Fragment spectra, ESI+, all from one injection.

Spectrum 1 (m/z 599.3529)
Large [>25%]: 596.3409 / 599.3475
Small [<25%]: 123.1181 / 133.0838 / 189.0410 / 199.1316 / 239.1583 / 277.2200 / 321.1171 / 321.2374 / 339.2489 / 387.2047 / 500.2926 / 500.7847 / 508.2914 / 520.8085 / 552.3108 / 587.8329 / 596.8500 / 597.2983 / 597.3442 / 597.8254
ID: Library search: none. Formula: undetermined. Retention time: 262 s.

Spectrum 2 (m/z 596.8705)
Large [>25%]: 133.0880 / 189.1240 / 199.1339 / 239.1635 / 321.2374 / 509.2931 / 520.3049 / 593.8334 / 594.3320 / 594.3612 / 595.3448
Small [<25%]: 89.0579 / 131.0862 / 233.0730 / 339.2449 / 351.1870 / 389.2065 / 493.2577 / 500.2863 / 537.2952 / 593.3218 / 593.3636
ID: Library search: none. Formula: undetermined. Retention time: 264 s.

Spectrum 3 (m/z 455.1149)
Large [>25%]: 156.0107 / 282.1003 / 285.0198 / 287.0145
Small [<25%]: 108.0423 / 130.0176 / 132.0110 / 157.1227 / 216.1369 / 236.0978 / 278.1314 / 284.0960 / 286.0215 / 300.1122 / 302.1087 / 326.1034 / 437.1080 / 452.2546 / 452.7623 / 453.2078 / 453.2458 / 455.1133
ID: Ion C19H24ClN4O5S+, likely [M+H]+ of C19H23ClN4O5S; structure open. Retention time: 264 s.
Ranked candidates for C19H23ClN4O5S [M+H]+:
  0.18 O=C(O)CCCCCCCC(=O)Nc1ccc(S(=O)(=O)Nc2ccc(Cl)nn2)cc1 (in silico)
  0.82 none of these
Annotated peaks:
  132.0110: C4H6NO2S+
  156.0107: C6H6NO2S+
  157.1227: C9H17O2+
  236.0978: C9H19ClN3S+
  282.1003: C13H17ClN3O2+
  285.0198: C10H10ClN4O2S+
  287.0145: C12H12ClO4S+
  302.1087: C13H21ClN3OS+
  455.1133: C19H24ClN4O5S+ precursor

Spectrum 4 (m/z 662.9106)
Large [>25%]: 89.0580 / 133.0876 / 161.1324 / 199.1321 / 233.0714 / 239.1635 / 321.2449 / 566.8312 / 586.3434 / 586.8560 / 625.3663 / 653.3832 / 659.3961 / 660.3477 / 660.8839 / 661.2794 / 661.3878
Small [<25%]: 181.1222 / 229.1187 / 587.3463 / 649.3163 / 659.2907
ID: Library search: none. Formula: undetermined. By mass alone: 161.1324 C12H17+. Retention time: 265 s.

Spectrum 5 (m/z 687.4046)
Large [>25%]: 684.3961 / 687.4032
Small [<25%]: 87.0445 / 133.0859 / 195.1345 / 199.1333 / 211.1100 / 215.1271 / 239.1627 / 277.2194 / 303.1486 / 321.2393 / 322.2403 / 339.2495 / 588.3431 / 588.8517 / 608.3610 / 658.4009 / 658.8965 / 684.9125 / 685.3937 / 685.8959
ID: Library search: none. Formula: undetermined. By mass alone: 133.0859 C6H13O3+, 87.0445 C4H7O2+. Possible markers: 133.0859 (polyethylene glycol unit). Retention time: 266 s.

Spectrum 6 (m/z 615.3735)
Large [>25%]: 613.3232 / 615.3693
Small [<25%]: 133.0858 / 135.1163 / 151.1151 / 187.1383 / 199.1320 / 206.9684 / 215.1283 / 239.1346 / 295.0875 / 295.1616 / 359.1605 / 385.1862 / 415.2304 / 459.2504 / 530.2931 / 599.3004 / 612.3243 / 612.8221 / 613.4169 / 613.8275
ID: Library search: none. Formula: undetermined. By mass alone: 135.1163 C10H15+, 133.0858 C6H13O3+. Possible markers: 133.0858 (polyethylene glycol unit). Retention time: 270 s.

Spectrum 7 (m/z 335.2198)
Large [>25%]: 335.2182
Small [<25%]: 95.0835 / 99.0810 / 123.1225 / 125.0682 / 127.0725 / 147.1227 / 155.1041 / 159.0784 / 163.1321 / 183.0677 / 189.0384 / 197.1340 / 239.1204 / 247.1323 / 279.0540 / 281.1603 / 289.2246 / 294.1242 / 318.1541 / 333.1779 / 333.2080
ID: Best ion formula, uncertain: C18H32NaO4+. A better scan would help confirm this. Retention time: 270 s.

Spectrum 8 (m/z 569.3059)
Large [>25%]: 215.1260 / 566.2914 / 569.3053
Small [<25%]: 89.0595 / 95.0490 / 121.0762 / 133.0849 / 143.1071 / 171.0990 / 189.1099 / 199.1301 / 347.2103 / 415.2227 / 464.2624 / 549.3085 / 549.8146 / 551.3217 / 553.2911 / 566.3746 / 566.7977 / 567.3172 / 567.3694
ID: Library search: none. Formula: undetermined. By mass alone: 143.1071 C8H15O2+, 121.0762 C7H9N2+, 95.0490 C6H7O+, 89.0595 C4H9O2+. Possible markers: 89.0595 (polyethylene glycol unit). Retention time: 274 s.

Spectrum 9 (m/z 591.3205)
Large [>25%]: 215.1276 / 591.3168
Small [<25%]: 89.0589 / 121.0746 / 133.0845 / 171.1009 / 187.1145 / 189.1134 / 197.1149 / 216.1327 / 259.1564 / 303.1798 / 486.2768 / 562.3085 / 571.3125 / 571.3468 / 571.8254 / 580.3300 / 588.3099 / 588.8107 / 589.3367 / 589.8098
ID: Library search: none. Formula: undetermined. Losses from the precursor: HF to 571.3125. By mass alone: 89.0589 C4H9O2+. Retention time: 274 s.

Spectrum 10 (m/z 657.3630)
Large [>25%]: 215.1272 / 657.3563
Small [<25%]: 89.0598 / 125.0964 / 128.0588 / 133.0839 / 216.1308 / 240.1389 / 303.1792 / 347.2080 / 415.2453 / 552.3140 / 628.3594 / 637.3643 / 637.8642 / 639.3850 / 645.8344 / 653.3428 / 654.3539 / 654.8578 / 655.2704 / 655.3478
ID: Best ion formula, uncertain: C35H54NaO10+. A better scan would help confirm this. Retention time: 277 s.
Annotated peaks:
  125.0964: C8H13O+
  215.1272: C11H19O4+
  303.1792: C15H27O6+
  657.3563: C35H54NaO10+ precursor

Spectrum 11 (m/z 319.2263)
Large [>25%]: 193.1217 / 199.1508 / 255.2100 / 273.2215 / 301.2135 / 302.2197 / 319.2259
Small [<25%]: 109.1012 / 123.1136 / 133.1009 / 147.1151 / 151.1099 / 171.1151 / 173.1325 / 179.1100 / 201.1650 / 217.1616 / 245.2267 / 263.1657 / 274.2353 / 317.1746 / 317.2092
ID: Composition C20H31O3+; not identified further. A better scan would help confirm this. Retention time: 277 s.
Annotated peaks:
  109.1012: C8H13+
  133.1009: C10H13+
  173.1325: C13H17+
  193.1217: C12H17O2+
  245.2267: C18H29+ (C2H2O3 lost)
  255.2100: C19H27+ (CH2O2 + H2O lost)
  273.2215: C19H29O+ (CH2O2 lost)
  319.2259: C20H31O3+ precursor

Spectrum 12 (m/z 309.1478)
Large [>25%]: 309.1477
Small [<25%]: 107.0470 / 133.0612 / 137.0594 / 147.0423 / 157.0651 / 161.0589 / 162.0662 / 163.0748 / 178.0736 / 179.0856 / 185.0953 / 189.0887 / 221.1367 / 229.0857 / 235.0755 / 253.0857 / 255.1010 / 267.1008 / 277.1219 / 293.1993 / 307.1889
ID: Ion C20H21O3+, likely [M+H]+ of C20H20O3; structure open. Retention time: 278 s.

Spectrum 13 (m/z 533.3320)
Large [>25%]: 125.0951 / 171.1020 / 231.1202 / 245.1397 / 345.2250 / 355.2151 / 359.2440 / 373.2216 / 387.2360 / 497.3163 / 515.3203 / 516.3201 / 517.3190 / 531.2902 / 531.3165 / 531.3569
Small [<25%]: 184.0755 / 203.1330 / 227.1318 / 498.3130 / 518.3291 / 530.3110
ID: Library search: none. Tentative formulas, best first: C28H45N4O6+, score 0.13. Losses from the precursor: H2O to 515.3203. By mass alone: 171.1020 C9H15O3+. Retention time: 281 s.

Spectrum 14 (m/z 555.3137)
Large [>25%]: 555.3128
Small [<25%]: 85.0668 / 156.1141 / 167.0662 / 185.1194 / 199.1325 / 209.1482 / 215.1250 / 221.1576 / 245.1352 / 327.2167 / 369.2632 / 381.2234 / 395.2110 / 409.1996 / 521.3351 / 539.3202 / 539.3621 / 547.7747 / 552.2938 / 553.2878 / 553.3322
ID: Best ion formula, uncertain: C27H48NaO10+. Another ion of the same compound would help confirm this. Retention time: 281 s.

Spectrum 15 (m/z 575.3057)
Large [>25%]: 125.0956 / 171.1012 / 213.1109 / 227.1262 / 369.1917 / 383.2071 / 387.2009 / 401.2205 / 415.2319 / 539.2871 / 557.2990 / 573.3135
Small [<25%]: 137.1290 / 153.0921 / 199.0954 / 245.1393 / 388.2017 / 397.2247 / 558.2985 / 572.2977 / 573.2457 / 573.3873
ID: Best ion formula, uncertain: C28H47O12+. A better scan would help confirm this. Retention time: 283 s.
